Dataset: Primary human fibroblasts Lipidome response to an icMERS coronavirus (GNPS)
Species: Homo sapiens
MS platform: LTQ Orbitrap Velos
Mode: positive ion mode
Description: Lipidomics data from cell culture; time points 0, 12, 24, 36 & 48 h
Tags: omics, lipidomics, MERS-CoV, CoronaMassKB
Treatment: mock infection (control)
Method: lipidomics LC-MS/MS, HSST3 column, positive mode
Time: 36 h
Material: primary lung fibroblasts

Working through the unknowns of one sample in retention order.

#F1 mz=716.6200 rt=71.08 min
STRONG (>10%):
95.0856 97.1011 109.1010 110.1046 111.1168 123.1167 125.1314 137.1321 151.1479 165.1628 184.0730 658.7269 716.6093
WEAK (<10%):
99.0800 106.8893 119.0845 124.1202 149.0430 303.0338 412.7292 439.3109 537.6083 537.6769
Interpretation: Formula candidates: C45H82NO5+ (75% of fragment height). Top candidate: [M+NH4]+ of C45H78O5. Assuming C45H82NO5+: fragments: 165.1628 C12H21+, 151.1479 C11H19+, 137.1321 C10H17+, 125.1314 C9H17+, 123.1167 C9H15+, 119.0845 C9H11+, 111.1168 C8H15+, 109.1010 C8H13+, 99.0800 C6H11O+, 97.1011 C7H13+, 95.0856 C7H11+.

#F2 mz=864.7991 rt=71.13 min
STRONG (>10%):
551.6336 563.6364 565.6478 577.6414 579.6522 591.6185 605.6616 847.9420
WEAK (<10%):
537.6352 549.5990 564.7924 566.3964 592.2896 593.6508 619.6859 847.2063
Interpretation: Tentative composition C54H106NO6+. This scan alone may not settle the call.

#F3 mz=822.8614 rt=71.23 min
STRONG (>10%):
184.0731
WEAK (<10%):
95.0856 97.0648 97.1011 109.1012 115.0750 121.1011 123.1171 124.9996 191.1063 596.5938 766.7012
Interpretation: Low-mass fragments fit 109.1012 C8H13+, 95.0856 C7H11+.

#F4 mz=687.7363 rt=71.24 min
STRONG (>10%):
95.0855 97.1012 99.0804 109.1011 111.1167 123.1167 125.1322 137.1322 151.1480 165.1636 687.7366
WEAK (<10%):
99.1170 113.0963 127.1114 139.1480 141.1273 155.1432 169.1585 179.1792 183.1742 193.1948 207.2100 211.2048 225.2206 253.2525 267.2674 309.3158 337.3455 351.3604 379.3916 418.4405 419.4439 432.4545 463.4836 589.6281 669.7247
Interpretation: Formula candidates: C48H95O+ (91% of fragment height). Top candidate: [M+H]+ of C48H94O. Assuming C48H95O+: main product ions: 669.7247 C48H93+, 589.6281 C41H81O+, 379.3916 C26H51O+, 351.3604 C24H47O+, 337.3455 C23H45O+, 309.3158 C21H41O+, 267.2674 C18H35O+, 253.2525 C17H33O+, 225.2206 C15H29O+, 211.2048 C14H27O+, 207.2100 C15H27+, 193.1948 C14H25+, 183.1742 C12H23O+, 179.1792 C13H23+, 169.1585 C11H21O+, 165.1636 C12H21+, 155.1432 C10H19O+, 151.1480 C11H19+, 141.1273 C9H17O+, 139.1480 C10H19+, 137.1322 C10H17+, 127.1114 C8H15O+, 125.1322 C9H17+, 123.1167 C9H15+, 113.0963 C7H13O+, 111.1167 C8H15+, 109.1011 C8H13+, 99.1170 C7H15+, 99.0804 C6H11O+, 97.1012 C7H13+, 95.0855 C7H11+.

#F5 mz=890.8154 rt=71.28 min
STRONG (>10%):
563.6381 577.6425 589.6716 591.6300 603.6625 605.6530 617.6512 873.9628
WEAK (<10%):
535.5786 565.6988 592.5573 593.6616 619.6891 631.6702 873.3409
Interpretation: Tentative composition C56H108NO6+. This scan alone may not settle the call.

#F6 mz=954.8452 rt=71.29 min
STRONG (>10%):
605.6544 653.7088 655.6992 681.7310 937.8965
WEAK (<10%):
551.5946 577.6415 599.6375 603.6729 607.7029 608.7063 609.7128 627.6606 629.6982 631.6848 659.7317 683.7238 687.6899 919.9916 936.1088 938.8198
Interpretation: Tentative composition C61H112NO6+. Much of the strong signal is not assigned to this ion.

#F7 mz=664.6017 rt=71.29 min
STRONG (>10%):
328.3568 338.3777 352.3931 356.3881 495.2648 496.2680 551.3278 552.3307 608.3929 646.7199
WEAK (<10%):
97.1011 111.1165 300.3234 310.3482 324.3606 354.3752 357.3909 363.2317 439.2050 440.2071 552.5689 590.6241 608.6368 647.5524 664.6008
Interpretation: Tentative composition C45H78NO2+. This scan alone may not settle the call.

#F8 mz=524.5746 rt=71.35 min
STRONG (>10%):
282.3152 [C19H40N+] 436.4872 [C30H62N+ loss of C5H12O] 524.5755 [C35H74NO+ (precursor)]
WEAK (<10%):
268.2997 [C18H38N+] 272.2946 286.3099 296.3307 300.3257 352.3933 [C24H50N+] 394.4406 [C27H56N+] 506.5657
Interpretation: Ion C35H74NO+, likely [M]+ of C35H74NO; structure open. Class: Organonitrogen compounds.

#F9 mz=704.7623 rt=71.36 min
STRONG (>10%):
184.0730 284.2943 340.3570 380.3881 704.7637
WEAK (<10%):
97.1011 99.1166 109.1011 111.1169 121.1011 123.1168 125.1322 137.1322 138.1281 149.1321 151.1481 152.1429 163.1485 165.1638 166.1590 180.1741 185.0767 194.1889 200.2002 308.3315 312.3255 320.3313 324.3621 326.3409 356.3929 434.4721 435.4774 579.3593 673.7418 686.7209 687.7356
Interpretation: Precursor loses NH3 to 687.7356. Low-mass fragments fit 165.1638 C12H21+, 152.1429 C10H18N+, 151.1481 C11H19+, 137.1322 C10H17+, 125.1322 C9H17+, 123.1168 C9H15+, 111.1169 C8H15+, 109.1011 C8H13+, 97.1011 C7H13+.

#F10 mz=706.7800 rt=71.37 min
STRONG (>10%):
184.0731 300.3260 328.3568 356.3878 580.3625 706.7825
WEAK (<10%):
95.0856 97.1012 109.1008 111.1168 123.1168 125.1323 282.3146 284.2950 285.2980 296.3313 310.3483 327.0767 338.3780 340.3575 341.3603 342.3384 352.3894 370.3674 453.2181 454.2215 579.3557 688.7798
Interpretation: Low-mass fragments fit 111.1168 C8H15+, 97.1012 C7H13+.

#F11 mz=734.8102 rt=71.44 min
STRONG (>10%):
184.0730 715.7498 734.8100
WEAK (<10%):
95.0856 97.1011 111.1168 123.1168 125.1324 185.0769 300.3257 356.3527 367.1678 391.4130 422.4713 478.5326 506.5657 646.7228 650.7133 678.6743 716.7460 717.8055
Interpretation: Low-mass fragments fit 111.1168 C8H15+, 97.1011 C7H13+.

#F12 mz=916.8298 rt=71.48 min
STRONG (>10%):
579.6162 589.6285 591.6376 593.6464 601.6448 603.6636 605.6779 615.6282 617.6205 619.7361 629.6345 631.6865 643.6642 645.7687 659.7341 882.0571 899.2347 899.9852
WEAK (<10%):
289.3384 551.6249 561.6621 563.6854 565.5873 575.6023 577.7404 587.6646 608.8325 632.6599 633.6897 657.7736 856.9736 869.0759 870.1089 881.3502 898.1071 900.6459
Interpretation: Tentative composition C58H110NO6+.

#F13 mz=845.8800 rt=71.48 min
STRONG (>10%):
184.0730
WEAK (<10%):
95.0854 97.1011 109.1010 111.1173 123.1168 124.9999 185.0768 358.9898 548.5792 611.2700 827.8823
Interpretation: Low-mass fragments fit 109.1010 C8H13+, 95.0854 C7H11+.

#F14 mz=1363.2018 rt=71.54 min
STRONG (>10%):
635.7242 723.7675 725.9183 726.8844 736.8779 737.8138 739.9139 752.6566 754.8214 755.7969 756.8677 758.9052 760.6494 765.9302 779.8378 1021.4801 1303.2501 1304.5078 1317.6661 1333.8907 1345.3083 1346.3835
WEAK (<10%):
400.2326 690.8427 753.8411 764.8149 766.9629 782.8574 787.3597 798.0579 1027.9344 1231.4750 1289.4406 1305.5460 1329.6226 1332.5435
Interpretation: Tentative composition C94H156NO4+. Another ion of the same compound would help confirm this. Much of the strong signal is not assigned to this ion.

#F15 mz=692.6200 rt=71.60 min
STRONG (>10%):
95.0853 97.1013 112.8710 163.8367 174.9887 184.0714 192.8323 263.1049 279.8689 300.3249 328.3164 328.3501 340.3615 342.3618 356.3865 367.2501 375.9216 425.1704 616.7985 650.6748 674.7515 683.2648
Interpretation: Low-mass fragments fit 97.1013 C7H13+, 95.0853 C7H11+.
